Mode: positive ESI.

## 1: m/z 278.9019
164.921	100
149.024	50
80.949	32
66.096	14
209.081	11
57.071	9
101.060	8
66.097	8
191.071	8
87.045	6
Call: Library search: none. No formula scored well. The spectrum may be mixed. Retention 33.3 min. Collision energy 27.5.

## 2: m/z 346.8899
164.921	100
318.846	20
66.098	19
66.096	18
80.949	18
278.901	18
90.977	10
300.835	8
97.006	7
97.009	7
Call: Reads as inorganic or metal-containing ion. Estimated probability 0.80. The spectrum may be mixed. Retention 33.3 min. Collision energy 27.5.

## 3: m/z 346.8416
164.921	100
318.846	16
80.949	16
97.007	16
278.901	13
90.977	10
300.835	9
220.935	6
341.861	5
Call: Reads as inorganic or metal-containing ion. Estimated probability 0.80. The spectrum may be mixed. Retention 33.3 min. Collision energy 27.5.

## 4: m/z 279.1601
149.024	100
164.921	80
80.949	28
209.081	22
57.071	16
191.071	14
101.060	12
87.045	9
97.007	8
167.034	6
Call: Best ion formula, uncertain: C16H23O4+. A better scan would help confirm this. Estimated probability 0.88. The spectrum may be mixed. Retention 33.3 min. Collision energy 27.5.
Candidates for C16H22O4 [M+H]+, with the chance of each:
- Diisobutyl phthalate, CC(C)COC(=O)c1ccccc1C(=O)OCC(C)C (0.07)
- O=C1CCC2(CC1)OOC1(O2)C2CC3CC(C2)CC1C3 (0.03)
- other (0.90)

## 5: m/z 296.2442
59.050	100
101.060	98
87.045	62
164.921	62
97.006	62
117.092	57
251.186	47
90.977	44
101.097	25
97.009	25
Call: Best ion formula, uncertain: C14H34NO5+. This spectrum alone may not be enough to confirm it. Estimated probability 0.68. The spectrum may be mixed. Retention 33.3 min. Collision energy 27.5.
Candidates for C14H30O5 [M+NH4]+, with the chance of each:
- 1-[2-[2-[2-(2-ethoxyethoxy)ethoxy]ethoxy]ethoxy]butane, CCCCOCCOCCOCCOCCOCC (0.31)
- other (0.69)

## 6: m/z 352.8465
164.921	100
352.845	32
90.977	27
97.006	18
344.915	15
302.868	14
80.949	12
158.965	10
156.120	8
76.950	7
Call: Reads as inorganic or metal-containing ion. Estimated probability 0.80. The spectrum may be mixed. Retention 33.3 min. Collision energy 27.5.

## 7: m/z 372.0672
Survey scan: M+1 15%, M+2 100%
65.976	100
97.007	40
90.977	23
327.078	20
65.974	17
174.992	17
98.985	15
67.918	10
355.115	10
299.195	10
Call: Reads as inorganic or metal-containing ion. A better scan would help confirm this. Estimated probability 0.78. Retention 33.3 min. Collision energy 27.5.

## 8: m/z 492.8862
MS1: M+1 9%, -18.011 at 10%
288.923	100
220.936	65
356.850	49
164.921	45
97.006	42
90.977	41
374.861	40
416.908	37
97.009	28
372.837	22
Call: Reads as inorganic or metal-containing ion. Estimated probability 0.80. Retention 33.4 min. Collision energy 27.5.

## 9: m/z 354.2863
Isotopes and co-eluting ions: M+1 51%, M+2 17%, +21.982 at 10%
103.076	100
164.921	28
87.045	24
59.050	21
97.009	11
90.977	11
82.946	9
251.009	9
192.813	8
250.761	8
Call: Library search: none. No formula scored well. Fragments with one fitting formula: 103.076 C5H11O2+, 87.045 C4H7O2+. Retention 33.4 min. Collision energy 27.5.

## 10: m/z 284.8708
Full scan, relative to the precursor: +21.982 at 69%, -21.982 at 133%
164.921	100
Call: Reads as inorganic or metal-containing ion. Estimated probability 0.80. Retention 33.4 min. Collision energy 27.5.

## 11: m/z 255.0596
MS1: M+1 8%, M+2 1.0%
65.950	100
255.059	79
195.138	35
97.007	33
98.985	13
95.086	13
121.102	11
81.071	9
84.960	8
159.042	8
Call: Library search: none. No formula scored well. Retention 33.4 min. Collision energy 27.5.

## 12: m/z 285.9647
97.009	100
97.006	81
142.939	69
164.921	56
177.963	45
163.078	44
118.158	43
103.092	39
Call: Reads as inorganic or metal-containing ion. A better scan would help confirm this. Estimated probability 0.78. The spectrum may be mixed. Retention 33.4 min. Collision energy 27.5.

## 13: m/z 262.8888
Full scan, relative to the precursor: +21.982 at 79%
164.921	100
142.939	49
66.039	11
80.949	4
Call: Reads as inorganic or metal-containing ion. Estimated probability 0.80. Retention 33.4 min. Collision energy 27.5.

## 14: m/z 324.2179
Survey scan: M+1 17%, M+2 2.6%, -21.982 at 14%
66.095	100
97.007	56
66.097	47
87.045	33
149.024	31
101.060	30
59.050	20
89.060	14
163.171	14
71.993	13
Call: Ion formula C18H30NO4+; adduct and structure open. A better scan would help confirm this. Some main peaks are unassigned, so the spectrum may be mixed. Retention 33.4 min. Collision energy 27.5.

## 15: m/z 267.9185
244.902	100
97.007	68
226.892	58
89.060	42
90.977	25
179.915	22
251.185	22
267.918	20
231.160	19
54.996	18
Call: Reads as inorganic or metal-containing ion. A better scan would help confirm this. Estimated probability 0.78. The spectrum may be mixed. Retention 33.4 min. Collision energy 27.5.

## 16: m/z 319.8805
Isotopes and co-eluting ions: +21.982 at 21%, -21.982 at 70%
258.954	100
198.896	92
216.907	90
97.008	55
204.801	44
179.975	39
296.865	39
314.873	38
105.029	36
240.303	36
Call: Reads as inorganic or metal-containing ion. Estimated probability 0.80. Retention 33.5 min. Collision energy 27.5.

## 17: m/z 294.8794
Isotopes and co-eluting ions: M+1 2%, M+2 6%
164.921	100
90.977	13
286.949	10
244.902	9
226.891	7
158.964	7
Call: Reads as inorganic or metal-containing ion. Estimated probability 0.80. Retention 33.5 min. Collision energy 27.5.

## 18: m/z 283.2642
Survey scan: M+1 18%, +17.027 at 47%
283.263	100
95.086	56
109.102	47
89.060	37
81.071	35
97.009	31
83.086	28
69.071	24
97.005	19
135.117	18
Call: Likely formula C18H34O2 ([M+H]+, ion C18H35O2+). Estimated probability 0.74. Retention 33.5 min. Collision energy 27.5.

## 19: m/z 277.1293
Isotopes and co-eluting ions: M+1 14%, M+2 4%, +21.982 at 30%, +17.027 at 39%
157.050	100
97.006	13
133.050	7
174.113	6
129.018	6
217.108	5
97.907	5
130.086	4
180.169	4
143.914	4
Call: [M+H]+ of C12H20O7, probably Triethyl citrate, CCOC(=O)CC(O)(CC(=O)OCC)C(=O)OCC. A better scan would help confirm this. Estimated probability 0.82. Retention 33.5 min. Collision energy 27.5.
Candidates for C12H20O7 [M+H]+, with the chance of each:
- Triethyl citrate, CCOC(=O)CC(O)(CC(=O)OCC)C(=O)OCC (0.82)
- other (0.18)

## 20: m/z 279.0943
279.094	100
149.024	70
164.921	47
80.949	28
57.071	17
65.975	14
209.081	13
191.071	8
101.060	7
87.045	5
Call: Best ion formula, uncertain: C18H16OP+. Some main peaks are unassigned, so the spectrum may be mixed. The spectrum may be mixed. Retention 33.5 min. Collision energy 27.5.

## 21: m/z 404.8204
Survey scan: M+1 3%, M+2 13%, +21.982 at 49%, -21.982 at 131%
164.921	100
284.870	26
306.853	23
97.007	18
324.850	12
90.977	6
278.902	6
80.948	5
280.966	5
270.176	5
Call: Reads as inorganic or metal-containing ion. Estimated probability 0.80. Retention 33.5 min. Collision energy 27.5.

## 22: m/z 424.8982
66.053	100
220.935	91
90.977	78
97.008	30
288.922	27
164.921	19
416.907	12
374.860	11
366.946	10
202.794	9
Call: Reads as inorganic or metal-containing ion. A better scan would help confirm this. Estimated probability 0.78. Retention 33.5 min. Collision energy 27.5.

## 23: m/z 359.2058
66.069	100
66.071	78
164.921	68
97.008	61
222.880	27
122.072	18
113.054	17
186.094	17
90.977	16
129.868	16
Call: Best ion formula, uncertain: C21H28NO4+. What was isolated is the M+1 isotope of that ion. The spectrum may be mixed. Retention 33.5 min. Collision energy 27.5.

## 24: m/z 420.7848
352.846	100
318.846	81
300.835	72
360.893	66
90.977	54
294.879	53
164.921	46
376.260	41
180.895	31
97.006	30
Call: Reads as inorganic or metal-containing ion. Estimated probability 0.80. The spectrum may be mixed. Retention 33.6 min. Collision energy 27.5.

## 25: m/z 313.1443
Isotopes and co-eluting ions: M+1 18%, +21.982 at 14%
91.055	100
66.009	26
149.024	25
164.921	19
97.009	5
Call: [M+H]+ of C19H20O4; probably Benzyl butyl phthalate, CCCCOC(=O)c1ccccc1C(=O)OCc1ccccc1 or a near isomer. Class: Benzene and substituted derivatives. A better scan would help confirm this. Estimated probability 0.85. Retention 33.6 min. Collision energy 27.5.
Candidates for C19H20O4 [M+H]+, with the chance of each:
- Benzyl butyl phthalate, CCCCOC(=O)c1ccccc1C(=O)OCc1ccccc1 (0.85)
- other (0.15)

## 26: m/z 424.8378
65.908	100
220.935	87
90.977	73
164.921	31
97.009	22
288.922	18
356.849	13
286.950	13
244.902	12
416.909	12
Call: Reads as inorganic or metal-containing ion. Estimated probability 0.80. The spectrum may be mixed. Retention 33.6 min. Collision energy 27.5.

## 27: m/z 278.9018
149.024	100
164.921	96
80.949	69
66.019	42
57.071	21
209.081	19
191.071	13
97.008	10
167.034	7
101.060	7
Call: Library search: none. No formula scored well. The spectrum may be mixed. Retention 33.6 min. Collision energy 27.5.

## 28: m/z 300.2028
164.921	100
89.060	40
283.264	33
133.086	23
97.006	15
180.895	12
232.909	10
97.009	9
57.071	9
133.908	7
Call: Best ion formula, uncertain: C12H30NO7+. This spectrum alone may not be enough to confirm it. Some main peaks are unassigned, so the spectrum may be mixed. The spectrum may be mixed. Retention 33.6 min. Collision energy 27.5.

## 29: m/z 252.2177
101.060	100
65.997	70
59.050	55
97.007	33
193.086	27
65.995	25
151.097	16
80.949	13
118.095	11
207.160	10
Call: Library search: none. No formula scored well. Fragments with one fitting formula: 151.097 C6H15O4+. The spectrum may be mixed. Retention 33.6 min. Collision energy 27.5.

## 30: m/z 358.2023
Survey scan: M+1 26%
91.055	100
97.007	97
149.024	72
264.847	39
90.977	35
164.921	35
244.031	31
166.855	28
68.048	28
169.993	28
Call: Best ion formula, uncertain: C21H28NO4+. A better scan would help confirm this. Some main peaks are unassigned, so the spectrum may be mixed. Retention 33.7 min. Collision energy 27.5.

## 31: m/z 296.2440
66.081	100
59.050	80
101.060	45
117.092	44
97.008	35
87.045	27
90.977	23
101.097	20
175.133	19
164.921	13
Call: Best ion formula, uncertain: C14H34NO5+. This spectrum alone may not be enough to confirm it. Estimated probability 0.80. The spectrum may be mixed. Retention 33.7 min. Collision energy 27.5.
Candidates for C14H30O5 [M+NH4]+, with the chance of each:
- 1-[2-[2-[2-(2-ethoxyethoxy)ethoxy]ethoxy]ethoxy]butane, CCCCOCCOCCOCCOCCOCC (0.35)
- other (0.65)

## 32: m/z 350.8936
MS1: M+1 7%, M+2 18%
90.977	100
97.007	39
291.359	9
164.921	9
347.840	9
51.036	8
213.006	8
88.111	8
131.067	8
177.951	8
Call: Reads as inorganic or metal-containing ion. Estimated probability 0.80. Retention 33.7 min. Collision energy 27.5.

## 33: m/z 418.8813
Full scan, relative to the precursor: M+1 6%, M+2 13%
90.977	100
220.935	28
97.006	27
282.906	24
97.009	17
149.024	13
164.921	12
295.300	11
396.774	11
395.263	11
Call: Reads as inorganic or metal-containing ion. A better scan would help confirm this. Estimated probability 0.78. Retention 33.7 min. Collision energy 27.5.

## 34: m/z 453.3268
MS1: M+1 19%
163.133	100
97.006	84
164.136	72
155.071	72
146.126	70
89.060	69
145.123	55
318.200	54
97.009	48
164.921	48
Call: Ion formula C22H46NO8+; adduct and structure open. What was isolated is the M+1 isotope of that ion. Retention 33.7 min. Collision energy 27.5.

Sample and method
Organism: Homo sapiens
Acquired on: Thermo Q Exactive Orbitrap
Run details: extract: hexane phase; strain: TERT-hWA; material: Adipocyte spheroids; method: hexane phase; reversed phase C18; positive mode; time: day 6; treatment: adipogenic differentiation cocktail
Dataset: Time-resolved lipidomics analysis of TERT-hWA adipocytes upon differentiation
